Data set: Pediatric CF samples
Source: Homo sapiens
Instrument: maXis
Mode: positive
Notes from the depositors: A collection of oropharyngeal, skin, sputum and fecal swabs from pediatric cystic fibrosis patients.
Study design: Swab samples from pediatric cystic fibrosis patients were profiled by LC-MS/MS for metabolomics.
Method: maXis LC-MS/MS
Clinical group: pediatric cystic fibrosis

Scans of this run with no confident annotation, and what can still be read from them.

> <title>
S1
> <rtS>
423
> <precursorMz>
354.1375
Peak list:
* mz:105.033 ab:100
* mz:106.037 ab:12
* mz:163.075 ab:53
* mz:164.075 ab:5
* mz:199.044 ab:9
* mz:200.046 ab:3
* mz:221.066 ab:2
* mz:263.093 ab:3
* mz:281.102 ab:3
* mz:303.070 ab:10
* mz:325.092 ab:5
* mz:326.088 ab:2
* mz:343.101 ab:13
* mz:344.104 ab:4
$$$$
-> Tentative formulas, best first: C13H24NO10+ 0.34.

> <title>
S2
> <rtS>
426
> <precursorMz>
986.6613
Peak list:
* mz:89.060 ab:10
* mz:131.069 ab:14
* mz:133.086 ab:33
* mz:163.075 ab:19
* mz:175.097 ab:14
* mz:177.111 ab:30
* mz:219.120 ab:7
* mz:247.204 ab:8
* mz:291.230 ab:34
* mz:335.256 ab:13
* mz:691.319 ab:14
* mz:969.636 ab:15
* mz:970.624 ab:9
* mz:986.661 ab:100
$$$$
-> Neutral losses: NH3 to 969.636. Ion formula probably C49H96NO18+. Estimated probability 0.55.

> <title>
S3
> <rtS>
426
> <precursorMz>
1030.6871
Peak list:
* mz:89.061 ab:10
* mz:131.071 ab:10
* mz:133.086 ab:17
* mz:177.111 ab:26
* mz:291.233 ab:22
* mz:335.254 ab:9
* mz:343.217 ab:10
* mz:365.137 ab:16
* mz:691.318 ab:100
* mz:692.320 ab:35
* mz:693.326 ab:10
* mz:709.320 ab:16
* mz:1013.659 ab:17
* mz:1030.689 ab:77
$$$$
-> Neutral losses: NH3 to 1013.659. By mass alone: 133.086 C6H13O3+.

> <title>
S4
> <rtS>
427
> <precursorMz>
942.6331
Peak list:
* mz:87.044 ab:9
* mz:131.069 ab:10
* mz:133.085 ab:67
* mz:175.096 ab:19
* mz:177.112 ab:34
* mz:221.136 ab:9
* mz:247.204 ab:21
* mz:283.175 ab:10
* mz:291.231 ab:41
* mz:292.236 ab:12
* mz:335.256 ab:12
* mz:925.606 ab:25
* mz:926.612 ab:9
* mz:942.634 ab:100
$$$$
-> Neutral losses: NH3 to 925.606. Ion formula probably C47H92NO17+. Estimated probability 0.51.
Structure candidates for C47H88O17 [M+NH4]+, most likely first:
  37% CCCCCCCCCc1ccc(OCCOCCOCCOCCOCCOCCOCCOCCOCCOCCOCCOCCOCCOCCOCCOCCO)cc1
  63% something else

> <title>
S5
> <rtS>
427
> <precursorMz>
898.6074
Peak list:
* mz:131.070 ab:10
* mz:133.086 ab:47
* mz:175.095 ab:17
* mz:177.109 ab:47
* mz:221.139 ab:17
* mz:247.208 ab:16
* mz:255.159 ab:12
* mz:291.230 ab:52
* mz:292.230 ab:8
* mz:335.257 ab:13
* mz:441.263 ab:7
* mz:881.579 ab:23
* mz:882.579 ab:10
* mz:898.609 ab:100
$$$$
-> Neutral losses: NH3 to 881.579. Ion formula probably C45H88NO16+. This scan alone may not settle the call. Estimated probability 0.74.

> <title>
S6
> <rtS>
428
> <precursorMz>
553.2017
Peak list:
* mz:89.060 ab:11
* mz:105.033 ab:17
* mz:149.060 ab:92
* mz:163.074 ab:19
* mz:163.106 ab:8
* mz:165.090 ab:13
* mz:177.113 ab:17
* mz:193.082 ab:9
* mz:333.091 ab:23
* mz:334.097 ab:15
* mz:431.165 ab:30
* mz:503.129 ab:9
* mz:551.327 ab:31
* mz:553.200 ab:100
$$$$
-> Ion formula probably C28H34NaO10+. This scan alone may not settle the call. Estimated probability 0.78.

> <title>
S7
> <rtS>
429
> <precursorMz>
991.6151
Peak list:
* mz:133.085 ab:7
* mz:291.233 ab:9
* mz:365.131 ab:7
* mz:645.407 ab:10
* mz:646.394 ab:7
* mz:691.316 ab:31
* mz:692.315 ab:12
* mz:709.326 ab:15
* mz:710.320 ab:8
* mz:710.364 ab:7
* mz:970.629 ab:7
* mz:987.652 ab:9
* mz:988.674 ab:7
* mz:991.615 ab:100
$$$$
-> Ion formula probably C49H92NaO18+. This ion alone may not settle the call.

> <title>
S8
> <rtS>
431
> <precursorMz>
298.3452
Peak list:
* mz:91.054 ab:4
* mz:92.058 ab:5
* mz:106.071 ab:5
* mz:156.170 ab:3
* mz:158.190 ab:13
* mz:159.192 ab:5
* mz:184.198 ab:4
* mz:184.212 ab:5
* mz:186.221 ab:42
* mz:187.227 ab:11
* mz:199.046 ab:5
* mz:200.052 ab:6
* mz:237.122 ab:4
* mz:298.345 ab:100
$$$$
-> Ion formula probably C20H44N+. Estimated probability 0.76.

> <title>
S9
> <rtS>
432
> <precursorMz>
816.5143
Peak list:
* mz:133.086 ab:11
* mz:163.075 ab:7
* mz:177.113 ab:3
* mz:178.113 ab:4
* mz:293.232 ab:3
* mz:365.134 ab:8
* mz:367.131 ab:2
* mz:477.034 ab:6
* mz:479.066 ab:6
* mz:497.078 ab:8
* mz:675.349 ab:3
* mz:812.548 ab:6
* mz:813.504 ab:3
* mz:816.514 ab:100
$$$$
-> Ion formula probably C46H75NO9P+. This scan alone may not settle the call.

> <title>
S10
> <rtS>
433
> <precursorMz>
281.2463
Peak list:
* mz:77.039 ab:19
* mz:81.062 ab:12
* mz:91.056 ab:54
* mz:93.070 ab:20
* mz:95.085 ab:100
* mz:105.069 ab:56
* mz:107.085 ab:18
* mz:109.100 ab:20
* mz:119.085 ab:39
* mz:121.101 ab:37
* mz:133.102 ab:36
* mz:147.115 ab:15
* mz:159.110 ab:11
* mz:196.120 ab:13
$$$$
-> Ion formula C18H33O2+; adduct and structure open. This scan alone may not settle the call. Estimated probability 0.98.

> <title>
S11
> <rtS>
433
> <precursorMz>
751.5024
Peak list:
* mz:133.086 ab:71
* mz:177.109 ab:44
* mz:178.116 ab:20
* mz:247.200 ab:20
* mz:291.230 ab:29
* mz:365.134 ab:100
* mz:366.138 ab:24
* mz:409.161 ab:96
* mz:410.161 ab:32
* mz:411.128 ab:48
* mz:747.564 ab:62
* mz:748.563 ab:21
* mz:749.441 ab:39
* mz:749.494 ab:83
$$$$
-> By mass alone: 133.086 C6H13O3+.

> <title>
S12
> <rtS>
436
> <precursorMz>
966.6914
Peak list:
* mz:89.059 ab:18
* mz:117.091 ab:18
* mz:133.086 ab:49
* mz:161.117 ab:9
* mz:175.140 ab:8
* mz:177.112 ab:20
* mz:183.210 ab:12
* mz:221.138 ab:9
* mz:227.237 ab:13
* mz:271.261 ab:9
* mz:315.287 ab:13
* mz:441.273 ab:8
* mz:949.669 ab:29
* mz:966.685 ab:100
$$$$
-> By mass alone: 161.117 C8H17O3+, 133.086 C6H13O3+, 117.091 C6H13O2+, 89.059 C4H9O2+.

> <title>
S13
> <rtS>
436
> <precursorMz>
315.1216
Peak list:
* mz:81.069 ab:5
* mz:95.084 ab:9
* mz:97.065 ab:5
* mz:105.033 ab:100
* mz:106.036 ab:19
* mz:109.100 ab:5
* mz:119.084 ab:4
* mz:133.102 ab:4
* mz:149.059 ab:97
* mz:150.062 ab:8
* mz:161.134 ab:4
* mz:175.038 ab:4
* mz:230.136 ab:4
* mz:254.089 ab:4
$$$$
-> Tentatively Diethylene glycol dibenzoate, O=C(OCCOCCOC(=O)c1ccccc1)c1ccccc1 (C18H18O5, [M+H]+). This scan alone may not settle the call. Estimated probability 0.68.
Structure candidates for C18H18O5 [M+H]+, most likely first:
  68% Diethylene glycol dibenzoate, O=C(OCCOCCOC(=O)c1ccccc1)c1ccccc1
  32% something else

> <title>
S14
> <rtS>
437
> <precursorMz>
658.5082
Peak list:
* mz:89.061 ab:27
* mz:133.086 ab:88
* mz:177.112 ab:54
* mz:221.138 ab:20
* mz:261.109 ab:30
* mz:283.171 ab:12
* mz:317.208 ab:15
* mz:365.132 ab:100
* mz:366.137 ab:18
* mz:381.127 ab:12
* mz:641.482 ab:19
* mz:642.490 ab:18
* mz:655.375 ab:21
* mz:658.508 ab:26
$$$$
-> Neutral losses: NH3 to 641.482. Ion C33H72NO11+, likely [M+NH4]+ of C33H68O11; structure open.

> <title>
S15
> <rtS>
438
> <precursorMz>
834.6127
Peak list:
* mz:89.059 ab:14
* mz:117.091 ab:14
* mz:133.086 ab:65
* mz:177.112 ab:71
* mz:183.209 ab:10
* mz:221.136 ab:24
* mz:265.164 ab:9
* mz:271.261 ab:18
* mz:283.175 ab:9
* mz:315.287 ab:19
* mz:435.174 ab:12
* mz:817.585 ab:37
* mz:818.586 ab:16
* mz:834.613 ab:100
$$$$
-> Neutral losses: NH3 to 817.585. Ion formula probably C41H88NO15+. Estimated probability 0.56.
Structure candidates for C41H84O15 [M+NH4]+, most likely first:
  33% CCCCCCCCCCCCCOCCOCCOCCOCCOCCOCCOCCOCCOCCOCCOCCOCCOCCOCCO
  8% CC(C)CCCCCCCCCCOCCOCCOCCOCCOCCOCCOCCOCCOCCOCCOCCOCCOCCOCCO
  59% something else

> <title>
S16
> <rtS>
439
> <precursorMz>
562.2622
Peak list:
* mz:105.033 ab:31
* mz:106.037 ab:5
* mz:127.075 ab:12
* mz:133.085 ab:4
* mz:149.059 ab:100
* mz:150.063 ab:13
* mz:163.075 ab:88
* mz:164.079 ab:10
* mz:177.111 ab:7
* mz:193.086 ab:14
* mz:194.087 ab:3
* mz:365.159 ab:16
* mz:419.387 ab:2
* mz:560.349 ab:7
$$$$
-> Ion C29H40NO10+, likely [M+NH4]+ of C29H36O10; structure open. Estimated probability 0.90.

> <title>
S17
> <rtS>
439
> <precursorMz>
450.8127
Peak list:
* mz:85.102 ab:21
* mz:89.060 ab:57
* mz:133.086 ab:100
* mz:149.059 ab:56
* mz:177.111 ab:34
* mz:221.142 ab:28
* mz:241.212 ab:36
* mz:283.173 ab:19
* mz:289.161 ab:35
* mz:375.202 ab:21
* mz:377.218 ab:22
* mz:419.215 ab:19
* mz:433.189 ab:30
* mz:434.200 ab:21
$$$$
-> By mass alone: 133.086 C6H13O3+, 89.060 C4H9O2+.

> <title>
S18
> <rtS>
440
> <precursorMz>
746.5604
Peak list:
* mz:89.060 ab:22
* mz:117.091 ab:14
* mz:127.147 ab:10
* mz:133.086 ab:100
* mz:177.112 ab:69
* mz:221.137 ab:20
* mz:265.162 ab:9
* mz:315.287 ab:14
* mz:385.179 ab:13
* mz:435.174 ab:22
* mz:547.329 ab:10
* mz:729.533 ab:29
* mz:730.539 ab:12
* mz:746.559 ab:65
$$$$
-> Neutral losses: NH3 to 729.533. Ion formula probably C37H80NO13+. Estimated probability 0.53.
Structure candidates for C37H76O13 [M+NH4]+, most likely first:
  28% CCCCCCCCCCCCCOCCOCCOCCOCCOCCOCCOCCOCCOCCOCCOCCOCCO
  4% CC(C)CCCCCCCCCCOCCOCCOCCOCCOCCOCCOCCOCCOCCOCCOCCOCCO
  3% CCCCCCC(CCCCC)COCCOCCOCCOCCOCCOCCOCCOCCOCCOCCOCCOCCO
  65% something else

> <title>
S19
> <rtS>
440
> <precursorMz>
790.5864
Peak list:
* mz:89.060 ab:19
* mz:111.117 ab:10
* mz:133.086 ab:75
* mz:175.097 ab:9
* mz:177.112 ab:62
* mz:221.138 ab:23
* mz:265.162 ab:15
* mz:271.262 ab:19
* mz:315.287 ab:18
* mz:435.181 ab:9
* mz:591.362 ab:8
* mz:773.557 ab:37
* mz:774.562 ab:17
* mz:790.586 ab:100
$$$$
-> Neutral losses: NH3 to 773.557. Ion formula probably C39H84NO14+. Estimated probability 0.67.
Structure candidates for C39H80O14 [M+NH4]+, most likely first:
  22% CCCCCCCCCCCCCOCCOCCOCCOCCOCCOCCOCCOCCOCCOCCOCCOCCOCCO
  4% CC(C)CCCCCCCCCCOCCOCCOCCOCCOCCOCCOCCOCCOCCOCCOCCOCCOCCO
  74% something else

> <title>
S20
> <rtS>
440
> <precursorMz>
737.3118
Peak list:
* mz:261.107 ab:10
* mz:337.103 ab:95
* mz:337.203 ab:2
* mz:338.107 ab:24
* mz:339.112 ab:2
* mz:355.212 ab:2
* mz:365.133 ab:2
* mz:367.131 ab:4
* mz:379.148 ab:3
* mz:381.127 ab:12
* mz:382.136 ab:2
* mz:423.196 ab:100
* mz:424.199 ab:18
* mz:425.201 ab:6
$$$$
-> Tentative formulas, best first: C35H49N2O15+ 0.11.

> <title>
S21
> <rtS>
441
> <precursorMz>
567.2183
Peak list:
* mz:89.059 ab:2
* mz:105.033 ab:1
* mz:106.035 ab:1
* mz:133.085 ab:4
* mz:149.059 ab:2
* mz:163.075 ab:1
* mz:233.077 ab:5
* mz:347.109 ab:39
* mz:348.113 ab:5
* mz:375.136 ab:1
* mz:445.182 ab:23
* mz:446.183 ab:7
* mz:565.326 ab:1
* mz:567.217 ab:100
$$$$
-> Ion C29H36NaO10+, likely [M+Na]+ of C29H36O10; structure open. Estimated probability 0.82.

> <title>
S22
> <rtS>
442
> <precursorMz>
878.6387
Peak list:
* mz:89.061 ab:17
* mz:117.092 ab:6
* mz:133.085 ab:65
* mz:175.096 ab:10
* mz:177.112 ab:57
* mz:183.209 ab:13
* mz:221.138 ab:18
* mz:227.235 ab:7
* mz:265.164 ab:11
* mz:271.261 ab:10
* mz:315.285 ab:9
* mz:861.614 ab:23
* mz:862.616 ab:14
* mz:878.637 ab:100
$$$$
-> Neutral losses: NH3 to 861.614. Ion C43H92NO16+, likely [M+NH4]+ of C43H88O16; structure open. Estimated probability 0.71.
Structure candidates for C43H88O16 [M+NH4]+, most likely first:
  42% CCCCCCCCCCCCCOCCOCCOCCOCCOCCOCCOCCOCCOCCOCCOCCOCCOCCOCCOCCO
  7% CC(C)CCCCCCCCCCOCCOCCOCCOCCOCCOCCOCCOCCOCCOCCOCCOCCOCCOCCOCCO
  51% something else

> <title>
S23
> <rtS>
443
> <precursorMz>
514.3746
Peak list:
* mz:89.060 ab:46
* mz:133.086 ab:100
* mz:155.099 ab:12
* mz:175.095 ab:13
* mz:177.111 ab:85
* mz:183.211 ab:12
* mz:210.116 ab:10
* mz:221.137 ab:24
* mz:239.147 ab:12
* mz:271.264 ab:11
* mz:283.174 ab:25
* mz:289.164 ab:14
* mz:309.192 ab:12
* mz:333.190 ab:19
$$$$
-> By mass alone: 133.086 C6H13O3+, 89.060 C4H9O2+. Tentative formulas, best first: C28H52NO7+ 0.09.

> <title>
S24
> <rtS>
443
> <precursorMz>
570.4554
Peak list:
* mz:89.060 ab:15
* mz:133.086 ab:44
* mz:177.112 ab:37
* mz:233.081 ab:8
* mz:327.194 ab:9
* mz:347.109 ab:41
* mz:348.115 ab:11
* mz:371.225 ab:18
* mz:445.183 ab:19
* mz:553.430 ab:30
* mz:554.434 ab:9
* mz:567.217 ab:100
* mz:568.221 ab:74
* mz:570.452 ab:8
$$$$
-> Neutral losses: NH3 to 553.430. Ion formula probably C29H64NO9+. This scan alone may not settle the call. Much of the strong signal is not assigned to this ion.

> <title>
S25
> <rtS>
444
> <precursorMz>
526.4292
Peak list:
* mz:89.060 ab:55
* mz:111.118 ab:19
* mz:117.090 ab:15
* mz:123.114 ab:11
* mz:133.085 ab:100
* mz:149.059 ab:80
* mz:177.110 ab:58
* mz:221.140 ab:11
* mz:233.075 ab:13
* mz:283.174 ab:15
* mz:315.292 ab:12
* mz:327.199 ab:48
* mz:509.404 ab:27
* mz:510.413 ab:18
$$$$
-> Neutral losses: NH3 to 509.404. Ion formula probably C27H60NO8+. Estimated probability 0.57.

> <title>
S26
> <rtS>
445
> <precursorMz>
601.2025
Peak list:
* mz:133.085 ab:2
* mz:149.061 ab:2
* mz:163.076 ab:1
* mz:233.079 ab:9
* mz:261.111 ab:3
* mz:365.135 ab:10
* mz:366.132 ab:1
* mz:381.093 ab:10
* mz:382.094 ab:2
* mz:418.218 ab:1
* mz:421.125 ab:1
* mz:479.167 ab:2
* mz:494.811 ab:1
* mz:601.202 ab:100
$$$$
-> Ion formula probably C32H34NaO10+. This scan alone may not settle the call. Estimated probability 0.81.

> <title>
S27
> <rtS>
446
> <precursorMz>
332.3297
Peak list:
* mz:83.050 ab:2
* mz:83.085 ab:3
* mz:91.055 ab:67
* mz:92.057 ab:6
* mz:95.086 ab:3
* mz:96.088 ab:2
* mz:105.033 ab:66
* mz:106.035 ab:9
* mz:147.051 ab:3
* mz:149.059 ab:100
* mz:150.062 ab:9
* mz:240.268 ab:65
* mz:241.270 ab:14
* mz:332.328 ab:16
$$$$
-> Ion formula probably C23H42N+. This scan alone may not settle the call. Much of the strong signal is not assigned to this ion.

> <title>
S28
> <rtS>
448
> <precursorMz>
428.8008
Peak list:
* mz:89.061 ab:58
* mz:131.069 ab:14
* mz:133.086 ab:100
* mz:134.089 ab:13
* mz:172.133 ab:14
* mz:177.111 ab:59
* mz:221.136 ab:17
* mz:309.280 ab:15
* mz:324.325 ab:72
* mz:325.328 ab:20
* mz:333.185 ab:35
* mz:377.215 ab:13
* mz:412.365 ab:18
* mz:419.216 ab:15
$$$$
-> By mass alone: 172.133 C9H18NO2+, 133.086 C6H13O3+.

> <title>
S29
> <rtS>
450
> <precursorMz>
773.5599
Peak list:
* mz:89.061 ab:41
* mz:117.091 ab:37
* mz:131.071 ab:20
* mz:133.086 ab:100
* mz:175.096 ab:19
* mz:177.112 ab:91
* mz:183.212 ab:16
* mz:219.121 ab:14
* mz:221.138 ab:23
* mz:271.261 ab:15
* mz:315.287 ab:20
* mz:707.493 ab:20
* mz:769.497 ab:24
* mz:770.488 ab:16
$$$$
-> Ion formula probably C39H81O14+. Likely class: Organooxygen compounds. Estimated probability 0.57.
Structure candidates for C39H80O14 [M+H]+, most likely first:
  18% CCCCCCCCCCCCCOCCOCCOCCOCCOCCOCCOCCOCCOCCOCCOCCOCCOCCO
  82% something else
